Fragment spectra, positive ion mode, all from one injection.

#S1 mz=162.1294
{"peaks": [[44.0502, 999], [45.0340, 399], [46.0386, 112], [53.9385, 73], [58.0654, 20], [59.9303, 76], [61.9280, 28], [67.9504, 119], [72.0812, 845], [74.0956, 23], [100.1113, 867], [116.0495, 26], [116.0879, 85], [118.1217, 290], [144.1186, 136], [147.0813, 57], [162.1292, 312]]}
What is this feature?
Mass differences fit H2O to 144.1186. By mass alone: 100.1113 C6H14N+, 44.0502 C2H6N+. Formula: undetermined. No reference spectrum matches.

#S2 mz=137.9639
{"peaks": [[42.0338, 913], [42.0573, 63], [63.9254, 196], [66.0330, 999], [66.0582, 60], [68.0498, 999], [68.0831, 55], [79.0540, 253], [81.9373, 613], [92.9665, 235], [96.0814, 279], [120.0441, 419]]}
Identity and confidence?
Formula: undetermined. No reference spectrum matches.

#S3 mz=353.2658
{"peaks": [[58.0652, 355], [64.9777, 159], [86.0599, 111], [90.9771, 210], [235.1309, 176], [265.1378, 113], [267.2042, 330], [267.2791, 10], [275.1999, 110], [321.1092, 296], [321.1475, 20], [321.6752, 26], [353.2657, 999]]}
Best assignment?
By mass alone: 86.0599 C4H8NO+, 58.0652 C3H8N+. Formula: undetermined. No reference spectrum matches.

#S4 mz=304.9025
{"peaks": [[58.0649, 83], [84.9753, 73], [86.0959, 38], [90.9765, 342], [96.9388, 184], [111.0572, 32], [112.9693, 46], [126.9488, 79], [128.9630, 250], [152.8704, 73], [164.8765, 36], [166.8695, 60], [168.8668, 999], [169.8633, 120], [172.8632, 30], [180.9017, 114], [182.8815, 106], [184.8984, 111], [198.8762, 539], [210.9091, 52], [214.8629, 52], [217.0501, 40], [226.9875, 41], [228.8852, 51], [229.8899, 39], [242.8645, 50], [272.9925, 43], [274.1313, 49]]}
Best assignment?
Likely inorganic or metal-containing ion.

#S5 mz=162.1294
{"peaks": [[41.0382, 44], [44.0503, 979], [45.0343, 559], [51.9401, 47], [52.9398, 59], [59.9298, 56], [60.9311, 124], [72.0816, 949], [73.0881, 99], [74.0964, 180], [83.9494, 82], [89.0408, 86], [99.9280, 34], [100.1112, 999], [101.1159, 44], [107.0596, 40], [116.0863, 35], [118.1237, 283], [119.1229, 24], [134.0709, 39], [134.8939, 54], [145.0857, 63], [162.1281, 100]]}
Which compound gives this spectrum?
By mass alone: 100.1112 C6H14N+, 74.0964 C4H12N+, 44.0503 C2H6N+. Formula: undetermined. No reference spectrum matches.

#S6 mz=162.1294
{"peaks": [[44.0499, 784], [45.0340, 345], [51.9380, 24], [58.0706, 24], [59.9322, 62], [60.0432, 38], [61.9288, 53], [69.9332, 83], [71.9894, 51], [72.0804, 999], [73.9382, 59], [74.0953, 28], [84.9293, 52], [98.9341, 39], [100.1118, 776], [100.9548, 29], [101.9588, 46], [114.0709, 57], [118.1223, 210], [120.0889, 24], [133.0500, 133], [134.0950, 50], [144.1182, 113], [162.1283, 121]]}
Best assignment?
Mass differences fit H2O to 144.1182. By mass alone: 100.1118 C6H14N+, 72.0804 C4H10N+, 44.0499 C2H6N+. Formula: undetermined. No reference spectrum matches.

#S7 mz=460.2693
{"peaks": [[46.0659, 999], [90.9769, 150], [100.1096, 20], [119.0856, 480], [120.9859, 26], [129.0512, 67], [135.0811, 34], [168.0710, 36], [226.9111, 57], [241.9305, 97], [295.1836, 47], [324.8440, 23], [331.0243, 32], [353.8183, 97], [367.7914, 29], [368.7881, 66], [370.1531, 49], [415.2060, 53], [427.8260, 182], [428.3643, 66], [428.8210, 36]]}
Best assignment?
By mass alone: 119.0856 C9H11+, 46.0659 C2H8N+. Formula: undetermined. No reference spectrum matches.

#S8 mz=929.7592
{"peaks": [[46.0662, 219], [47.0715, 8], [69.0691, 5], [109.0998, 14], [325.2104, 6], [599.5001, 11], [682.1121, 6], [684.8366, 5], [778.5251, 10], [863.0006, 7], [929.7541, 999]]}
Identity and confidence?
Ion formula probably C61H101O6+. This scan alone may not settle the call.

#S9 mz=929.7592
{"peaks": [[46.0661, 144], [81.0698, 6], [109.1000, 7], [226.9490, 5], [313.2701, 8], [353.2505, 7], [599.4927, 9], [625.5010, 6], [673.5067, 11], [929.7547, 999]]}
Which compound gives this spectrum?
The ion is C59H102NaO6+. Another ion of the same compound would help confirm this.

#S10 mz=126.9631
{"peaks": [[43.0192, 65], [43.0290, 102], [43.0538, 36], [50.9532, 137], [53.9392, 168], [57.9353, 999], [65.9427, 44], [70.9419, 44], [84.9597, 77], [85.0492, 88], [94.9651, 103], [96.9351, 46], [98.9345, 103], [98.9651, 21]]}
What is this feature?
Likely inorganic or metal-containing ion.

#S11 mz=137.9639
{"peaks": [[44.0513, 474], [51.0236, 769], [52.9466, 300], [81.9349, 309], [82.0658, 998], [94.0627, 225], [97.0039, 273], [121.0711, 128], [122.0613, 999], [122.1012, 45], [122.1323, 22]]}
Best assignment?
Formula: undetermined. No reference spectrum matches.

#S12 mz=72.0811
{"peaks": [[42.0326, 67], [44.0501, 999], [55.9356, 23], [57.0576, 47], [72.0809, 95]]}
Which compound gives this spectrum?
Ion formula probably C4H10N+.
Fragment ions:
72.0809: precursor
44.0501: C2H6N+ (loss of C2H4)
42.0326: C2H4N+ (loss of C2H6)

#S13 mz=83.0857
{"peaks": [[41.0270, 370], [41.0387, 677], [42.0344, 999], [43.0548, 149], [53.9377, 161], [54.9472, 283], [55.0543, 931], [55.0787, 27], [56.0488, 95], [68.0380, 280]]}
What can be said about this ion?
The ion is C6H11+.

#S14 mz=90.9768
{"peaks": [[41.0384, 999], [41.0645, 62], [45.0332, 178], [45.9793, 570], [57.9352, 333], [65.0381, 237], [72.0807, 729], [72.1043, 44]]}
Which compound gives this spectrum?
Formula: undetermined. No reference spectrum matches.

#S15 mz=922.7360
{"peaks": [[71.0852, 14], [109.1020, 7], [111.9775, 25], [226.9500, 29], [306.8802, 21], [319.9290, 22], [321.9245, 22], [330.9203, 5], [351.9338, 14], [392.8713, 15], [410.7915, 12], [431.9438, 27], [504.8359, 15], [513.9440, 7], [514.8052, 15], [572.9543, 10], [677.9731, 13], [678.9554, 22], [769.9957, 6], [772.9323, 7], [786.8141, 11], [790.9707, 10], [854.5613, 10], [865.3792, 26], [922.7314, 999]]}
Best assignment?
By mass alone: 109.1020 C8H13+, 71.0852 C5H11+. Formula: undetermined. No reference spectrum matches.

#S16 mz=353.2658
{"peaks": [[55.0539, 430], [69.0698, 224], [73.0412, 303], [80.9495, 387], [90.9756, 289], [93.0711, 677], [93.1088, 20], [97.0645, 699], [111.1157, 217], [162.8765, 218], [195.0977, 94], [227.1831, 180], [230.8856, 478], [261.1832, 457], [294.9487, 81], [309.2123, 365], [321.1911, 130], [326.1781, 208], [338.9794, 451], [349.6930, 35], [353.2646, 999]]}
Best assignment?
By mass alone: 111.1157 C8H15+, 69.0698 C5H9+, 55.0539 C4H7+. Formula: undetermined. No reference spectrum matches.

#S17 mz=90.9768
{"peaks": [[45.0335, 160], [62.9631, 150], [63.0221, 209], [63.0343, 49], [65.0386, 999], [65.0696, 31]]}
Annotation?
Formula: undetermined. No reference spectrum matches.

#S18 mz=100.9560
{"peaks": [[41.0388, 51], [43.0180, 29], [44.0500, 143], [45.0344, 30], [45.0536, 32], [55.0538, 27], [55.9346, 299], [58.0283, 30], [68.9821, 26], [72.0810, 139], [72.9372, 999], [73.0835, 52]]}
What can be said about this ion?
Likely inorganic or metal-containing ion.

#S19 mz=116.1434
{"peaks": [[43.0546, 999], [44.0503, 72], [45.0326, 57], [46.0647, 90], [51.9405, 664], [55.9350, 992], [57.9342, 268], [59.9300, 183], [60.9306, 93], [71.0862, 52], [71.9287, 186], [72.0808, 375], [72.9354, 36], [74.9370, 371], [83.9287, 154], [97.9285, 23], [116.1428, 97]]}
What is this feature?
Ion C7H18N+, likely [M+H]+ of C7H17N; structure open. Much of the strong signal is not assigned to this ion.

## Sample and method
Species: Homo sapiens
Instrument: 6545 Q-TOF LC/MS
Data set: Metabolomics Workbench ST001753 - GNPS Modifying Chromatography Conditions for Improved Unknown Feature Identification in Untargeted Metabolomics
